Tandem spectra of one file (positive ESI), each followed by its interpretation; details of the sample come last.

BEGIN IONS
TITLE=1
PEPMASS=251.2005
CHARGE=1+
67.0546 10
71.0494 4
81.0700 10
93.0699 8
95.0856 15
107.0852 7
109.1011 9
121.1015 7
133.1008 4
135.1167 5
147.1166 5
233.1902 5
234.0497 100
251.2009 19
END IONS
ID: The ion is C16H27O2+. Much of the strong signal is not assigned to this ion. Retention time: 295 s.

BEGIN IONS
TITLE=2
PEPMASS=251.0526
67.0546 7 C5H7+
71.0494 4 C4H7O+
81.0702 10 C6H9+
83.0856 4
93.0699 4
95.0856 11 C7H11+
107.0854 6
109.1010 7
131.0855 3
133.1013 4
147.1166 3
233.1904 3
234.0497 100 C10H11NaO5+•
251.0519 32 precursor
END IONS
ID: Best ion formula, uncertain: C10H12NaO6+. Estimated probability 0.75. Retention time: 295 s.

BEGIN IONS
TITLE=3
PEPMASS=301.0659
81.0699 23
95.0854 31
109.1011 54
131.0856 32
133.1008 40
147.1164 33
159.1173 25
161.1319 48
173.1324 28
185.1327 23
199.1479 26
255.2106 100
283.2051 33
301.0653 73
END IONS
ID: By mass alone: 133.1008 C10H13+, 131.0856 C10H11+, 95.0854 C7H11+, 81.0699 C6H9+. Retention time: 344 s.

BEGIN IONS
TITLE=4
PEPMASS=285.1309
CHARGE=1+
107.0856 3
112.8907 3
171.1165 3
211.1468 3
214.2719 3
225.1289 3
239.0887 16 C16H15S+ (C2H6O lost)
239.1802 5
253.1048 16 C17H17S+ (CH4O lost)
267.1732 5
267.2124 3
268.0986 5
268.1278 100 C18H20S+•
285.1303 81 precursor
END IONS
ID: Best ion formula, uncertain: C18H21OS+. Estimated probability 0.53. Retention time: 376 s.

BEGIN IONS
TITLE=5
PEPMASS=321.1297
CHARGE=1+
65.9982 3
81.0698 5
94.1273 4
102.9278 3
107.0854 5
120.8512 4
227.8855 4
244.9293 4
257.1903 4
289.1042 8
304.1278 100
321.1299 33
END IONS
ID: By mass alone: 107.0854 C8H11+, 81.0698 C6H9+. Tentative formulas, best first: C21H21OS+ 0.11. Retention time: 406 s.

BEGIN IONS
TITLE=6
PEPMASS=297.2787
67.0546 46 C5H7+
69.0702 96 C5H9+
81.0701 75 C6H9+
83.0857 82 C6H11+
93.0700 63 C7H9+
95.0856 100 C7H11+
97.1014 77 C7H13+
107.0855 65 C8H11+
113.0599 79 C6H9O2+
121.1013 72 C9H13+
135.1166 55 C10H15+
145.1014 88
251.1799 73
279.2320 60
END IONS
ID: Tentatively the lipid FA 19:1 (C19H36O2, [M+H]+). Estimated probability 0.63. Retention time: 433 s.

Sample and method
Source given for the study: environmental samples
Acquired on: Q Exactive
Sample: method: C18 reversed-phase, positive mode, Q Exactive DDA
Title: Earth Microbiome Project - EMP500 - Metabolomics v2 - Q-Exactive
